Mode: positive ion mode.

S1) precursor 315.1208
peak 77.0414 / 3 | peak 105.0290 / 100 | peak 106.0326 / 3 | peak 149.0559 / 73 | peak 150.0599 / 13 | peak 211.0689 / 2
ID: Ion formula C18H19O5+; adduct and structure open. A better scan would help confirm this. Some main peaks are unassigned, so the spectrum may be mixed. Elutes at 5.5 min.

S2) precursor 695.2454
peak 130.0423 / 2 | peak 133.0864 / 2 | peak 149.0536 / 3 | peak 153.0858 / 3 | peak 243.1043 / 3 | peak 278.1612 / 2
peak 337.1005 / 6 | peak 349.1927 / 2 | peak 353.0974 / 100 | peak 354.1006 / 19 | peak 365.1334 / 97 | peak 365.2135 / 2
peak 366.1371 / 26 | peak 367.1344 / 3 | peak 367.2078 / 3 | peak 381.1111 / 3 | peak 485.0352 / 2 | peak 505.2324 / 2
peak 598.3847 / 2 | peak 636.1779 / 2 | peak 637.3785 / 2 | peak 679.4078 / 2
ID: Ranked ion formulas (unconfirmed): C28H43N2O18+ 0.10. Elutes at 5.5 min.

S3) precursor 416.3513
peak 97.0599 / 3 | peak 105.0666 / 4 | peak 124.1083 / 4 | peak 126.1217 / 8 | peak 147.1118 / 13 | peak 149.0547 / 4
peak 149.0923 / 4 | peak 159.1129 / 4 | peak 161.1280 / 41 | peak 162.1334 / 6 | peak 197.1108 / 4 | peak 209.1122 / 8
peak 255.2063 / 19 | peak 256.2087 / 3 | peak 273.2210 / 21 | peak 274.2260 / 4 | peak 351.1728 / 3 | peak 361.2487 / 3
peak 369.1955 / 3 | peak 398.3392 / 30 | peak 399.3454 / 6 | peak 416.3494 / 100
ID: Ion formula C27H46NO2+; adduct and structure open. A better scan would help confirm this. Elutes at 5.4 min.

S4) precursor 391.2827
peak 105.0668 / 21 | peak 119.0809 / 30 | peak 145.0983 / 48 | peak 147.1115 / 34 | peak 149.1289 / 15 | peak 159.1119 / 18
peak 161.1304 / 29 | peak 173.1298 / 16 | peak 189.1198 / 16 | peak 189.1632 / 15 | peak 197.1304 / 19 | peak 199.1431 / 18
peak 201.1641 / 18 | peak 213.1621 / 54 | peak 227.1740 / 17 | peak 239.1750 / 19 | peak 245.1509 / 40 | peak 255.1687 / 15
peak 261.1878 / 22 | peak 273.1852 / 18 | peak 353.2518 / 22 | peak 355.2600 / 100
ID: Ion formula C24H39O4+; adduct and structure open. Some main peaks are unassigned, so the spectrum may be mixed. Elutes at 5.5 min.

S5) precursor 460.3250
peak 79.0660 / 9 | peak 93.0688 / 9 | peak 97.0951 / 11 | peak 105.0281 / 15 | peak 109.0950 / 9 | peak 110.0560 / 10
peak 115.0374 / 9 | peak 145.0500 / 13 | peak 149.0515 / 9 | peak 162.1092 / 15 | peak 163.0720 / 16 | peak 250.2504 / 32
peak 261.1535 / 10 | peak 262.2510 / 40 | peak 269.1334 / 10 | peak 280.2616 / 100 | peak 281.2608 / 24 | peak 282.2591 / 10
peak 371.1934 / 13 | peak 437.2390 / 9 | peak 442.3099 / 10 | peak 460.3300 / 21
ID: Best ion formula, uncertain: C24H46NO7+. Elutes at 5.7 min.

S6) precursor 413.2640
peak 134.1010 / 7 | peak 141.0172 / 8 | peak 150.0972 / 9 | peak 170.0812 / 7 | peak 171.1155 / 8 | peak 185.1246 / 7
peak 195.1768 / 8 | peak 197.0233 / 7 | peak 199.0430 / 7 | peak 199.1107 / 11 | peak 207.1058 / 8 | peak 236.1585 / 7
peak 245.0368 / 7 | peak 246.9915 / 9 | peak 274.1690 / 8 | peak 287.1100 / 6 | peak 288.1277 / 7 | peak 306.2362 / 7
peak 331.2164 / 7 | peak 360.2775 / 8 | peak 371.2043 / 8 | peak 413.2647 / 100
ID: Ion formula C24H38NaO4+; adduct and structure open. This ion alone may not settle the call. Elutes at 5.8 min.

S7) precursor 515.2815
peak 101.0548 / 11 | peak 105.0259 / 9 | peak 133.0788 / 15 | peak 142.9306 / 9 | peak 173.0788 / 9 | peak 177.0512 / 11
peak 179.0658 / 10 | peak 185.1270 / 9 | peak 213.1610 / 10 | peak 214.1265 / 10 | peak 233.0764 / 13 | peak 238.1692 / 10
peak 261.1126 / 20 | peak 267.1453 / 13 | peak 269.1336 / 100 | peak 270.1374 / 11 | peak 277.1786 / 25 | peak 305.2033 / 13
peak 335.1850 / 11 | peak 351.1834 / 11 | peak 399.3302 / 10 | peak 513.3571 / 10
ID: Unassigned. Elutes at 5.7 min.

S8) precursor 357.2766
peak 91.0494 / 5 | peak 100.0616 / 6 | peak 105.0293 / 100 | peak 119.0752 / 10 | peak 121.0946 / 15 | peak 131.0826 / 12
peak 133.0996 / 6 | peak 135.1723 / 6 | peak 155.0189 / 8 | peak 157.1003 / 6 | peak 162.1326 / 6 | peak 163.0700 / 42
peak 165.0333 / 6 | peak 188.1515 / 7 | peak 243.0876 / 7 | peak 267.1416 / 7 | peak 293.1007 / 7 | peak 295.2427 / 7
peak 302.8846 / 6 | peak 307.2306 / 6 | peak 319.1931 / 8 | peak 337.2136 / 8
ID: Best ion formula, uncertain: C24H37O2+. A better scan would help confirm this. Some main peaks are unassigned, so the spectrum may be mixed. Elutes at 5.7 min.

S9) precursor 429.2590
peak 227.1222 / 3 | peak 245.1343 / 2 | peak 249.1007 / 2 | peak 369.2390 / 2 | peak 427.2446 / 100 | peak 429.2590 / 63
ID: Best ion formula, uncertain: C24H38NaO5+. Elutes at 5.2 min.

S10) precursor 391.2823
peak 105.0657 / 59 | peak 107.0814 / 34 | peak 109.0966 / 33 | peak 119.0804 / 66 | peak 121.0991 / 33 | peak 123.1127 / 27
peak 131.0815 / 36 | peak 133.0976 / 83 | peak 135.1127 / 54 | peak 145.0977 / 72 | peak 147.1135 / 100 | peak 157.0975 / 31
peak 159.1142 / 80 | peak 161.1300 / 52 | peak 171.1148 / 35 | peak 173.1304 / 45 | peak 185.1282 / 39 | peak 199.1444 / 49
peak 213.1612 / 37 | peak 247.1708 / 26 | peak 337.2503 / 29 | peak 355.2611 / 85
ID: Ion formula C24H39O4+; adduct and structure open. A better scan would help confirm this. Some main peaks are unassigned, so the spectrum may be mixed. Elutes at 5.8 min.

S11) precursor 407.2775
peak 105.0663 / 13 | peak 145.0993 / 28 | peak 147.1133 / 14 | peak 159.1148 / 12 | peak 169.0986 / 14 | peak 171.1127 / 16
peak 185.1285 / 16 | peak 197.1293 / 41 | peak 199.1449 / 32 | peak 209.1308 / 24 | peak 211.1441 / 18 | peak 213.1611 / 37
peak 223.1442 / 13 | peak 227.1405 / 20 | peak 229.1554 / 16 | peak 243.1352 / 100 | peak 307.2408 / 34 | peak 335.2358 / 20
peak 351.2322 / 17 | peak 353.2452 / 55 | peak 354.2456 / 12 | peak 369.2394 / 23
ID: Ion formula C24H39O5+; adduct and structure open. A better scan would help confirm this. Some main peaks are unassigned, so the spectrum may be mixed. Elutes at 5.2 min.

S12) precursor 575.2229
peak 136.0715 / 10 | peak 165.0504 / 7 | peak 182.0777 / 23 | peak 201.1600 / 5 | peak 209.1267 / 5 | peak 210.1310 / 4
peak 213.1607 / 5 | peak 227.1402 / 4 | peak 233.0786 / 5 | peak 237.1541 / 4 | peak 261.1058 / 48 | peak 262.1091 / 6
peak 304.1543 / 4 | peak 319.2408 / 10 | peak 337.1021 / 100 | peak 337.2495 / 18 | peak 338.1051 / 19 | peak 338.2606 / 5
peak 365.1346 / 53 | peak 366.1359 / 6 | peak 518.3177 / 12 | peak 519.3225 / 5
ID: Ion C31H36NaO9+, likely [M+Na]+ of C31H36O9; structure open. (p = 0.74). Elutes at 5.3 min.
Annotated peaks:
  227.1402: C14H20NaO+
  233.0786: C11H14NaO4+
  319.2408: C24H31+
  365.1346: C20H22NaO5+

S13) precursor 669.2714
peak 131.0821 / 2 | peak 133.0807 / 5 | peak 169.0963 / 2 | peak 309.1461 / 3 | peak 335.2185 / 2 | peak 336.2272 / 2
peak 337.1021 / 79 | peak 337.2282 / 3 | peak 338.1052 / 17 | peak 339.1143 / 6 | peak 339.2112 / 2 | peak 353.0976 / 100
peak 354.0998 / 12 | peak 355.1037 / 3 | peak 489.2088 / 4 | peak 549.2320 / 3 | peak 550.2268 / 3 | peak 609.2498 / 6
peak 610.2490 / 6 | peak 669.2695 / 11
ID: Best ion formula, uncertain: C30H46NaO15+. (p = 0.69). Elutes at 5.6 min.
Annotated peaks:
  489.2088: C24H34NaO9+
  609.2498: C28H42NaO13+ (C2H4O2 lost)
  669.2695: C30H46NaO15+ precursor

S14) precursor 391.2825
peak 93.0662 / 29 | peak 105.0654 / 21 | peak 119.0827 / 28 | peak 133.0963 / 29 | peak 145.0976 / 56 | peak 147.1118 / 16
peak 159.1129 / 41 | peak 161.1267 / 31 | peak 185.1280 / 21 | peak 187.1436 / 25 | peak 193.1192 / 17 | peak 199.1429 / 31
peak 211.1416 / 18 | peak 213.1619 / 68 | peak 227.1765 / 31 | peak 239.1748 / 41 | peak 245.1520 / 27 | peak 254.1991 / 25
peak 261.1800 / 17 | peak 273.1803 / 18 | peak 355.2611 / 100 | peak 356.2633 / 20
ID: Ion formula C24H39O4+; adduct and structure open. A better scan would help confirm this. Some main peaks are unassigned, so the spectrum may be mixed. Elutes at 5.5 min.

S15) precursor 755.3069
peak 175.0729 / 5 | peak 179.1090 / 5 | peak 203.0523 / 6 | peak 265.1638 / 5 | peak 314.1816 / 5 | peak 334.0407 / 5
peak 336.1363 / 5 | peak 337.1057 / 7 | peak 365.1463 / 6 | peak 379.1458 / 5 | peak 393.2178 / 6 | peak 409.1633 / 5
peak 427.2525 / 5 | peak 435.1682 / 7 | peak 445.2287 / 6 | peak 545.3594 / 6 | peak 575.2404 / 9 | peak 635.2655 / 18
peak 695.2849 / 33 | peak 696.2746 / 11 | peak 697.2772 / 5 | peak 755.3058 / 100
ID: Best ion formula, uncertain: C34H52NaO17+. A better scan would help confirm this. (p = 0.90). Elutes at 5.7 min.
Annotated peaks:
  175.0729: C9H12NaO2+
  203.0523: C6H12NaO6+
  265.1638: C12H25O6+
  336.1363: C21H20O4+•
  409.1633: C24H25O6+
  427.2525: C19H39O10+
  435.1682: C15H31O14+
  445.2287: C18H37O12+
  695.2849: C32H48NaO15+ (C2H4O2 lost)
  755.3058: C34H52NaO17+ precursor

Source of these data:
Species: Homo sapiens
Acquired on: maXis
Study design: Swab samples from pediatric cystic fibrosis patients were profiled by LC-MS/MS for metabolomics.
Clinical group: pediatric cystic fibrosis
Method: maXis LC-MS/MS
Title: Pediatric CF samples
Accession: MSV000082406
